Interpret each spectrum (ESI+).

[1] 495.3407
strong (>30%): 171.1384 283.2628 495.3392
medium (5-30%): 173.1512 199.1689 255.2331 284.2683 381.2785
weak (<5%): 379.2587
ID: Formula candidates: C27H47N2O6+ (score 0.24, explains 92%). Observed at 622 s.

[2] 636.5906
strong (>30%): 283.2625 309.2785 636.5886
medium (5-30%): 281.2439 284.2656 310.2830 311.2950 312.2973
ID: C40H78NO4+; most likely C40H78NO4 as [M]+. No structure assigned. Likely class: Fatty Acyls. Observed at 768 s.
Possible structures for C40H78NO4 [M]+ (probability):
CCCCCCCCC=CCCCCCCCC(=O)OCC[N+](C)(C)CCOC(=O)CCCCCCCCCCCCCCC (in silico), p=0.21
none of these, p=0.79
Peaks:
283.2625 = C18H35O2+
309.2785 = C20H37O2+
311.2950 = C20H39O2+
636.5886 = C40H78NO4+ precursor

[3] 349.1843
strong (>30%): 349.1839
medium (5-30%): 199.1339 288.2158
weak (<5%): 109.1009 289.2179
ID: Likely heptaethylene glycol, OCCOCCOCCOCCOCCOCCOCCO (C14H30O8, [M+Na]+). Likely class: Organooxygen compounds. Another ion of the same compound would help confirm this. Observed at 194 s.
Peaks:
109.1009 = C8H13+
199.1339 = C11H19O3+
349.1839 = C14H30NaO8+ precursor

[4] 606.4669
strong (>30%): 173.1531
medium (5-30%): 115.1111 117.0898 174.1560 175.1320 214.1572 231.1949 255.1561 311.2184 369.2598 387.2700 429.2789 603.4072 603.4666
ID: Formula candidates: C36H64NO6+ (score 0.08, explains 74%). Observed at 684 s.

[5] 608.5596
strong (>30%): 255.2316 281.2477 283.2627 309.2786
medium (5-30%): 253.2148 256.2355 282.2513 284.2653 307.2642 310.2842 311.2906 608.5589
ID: Tentative composition C38H74NO4+. Observed at 722 s.
Possible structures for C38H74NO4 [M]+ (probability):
CCCCCCCCC=CCCCCCCCC(=O)OCC[N+](C)(C)CCOC(=O)CCCCCCCCCCCCC (in silico), p=0.20
none of these, p=0.80
Peaks:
253.2148 = C16H29O2+
255.2316 = C16H31O2+
281.2477 = C18H33O2+
283.2627 = C18H35O2+
307.2642 = C20H35O2+
309.2786 = C20H37O2+
311.2906 = C20H39O2+
608.5589 = C38H74NO4+ precursor

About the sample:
Organism listed for the study: Homo sapiens
Instrument: maXis
Preparation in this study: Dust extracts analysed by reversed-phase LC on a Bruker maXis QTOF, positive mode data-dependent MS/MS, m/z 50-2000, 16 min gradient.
Run details: material: child mattress dust; health: no asthma
Data set: Mattress Dust
Tags: asthma
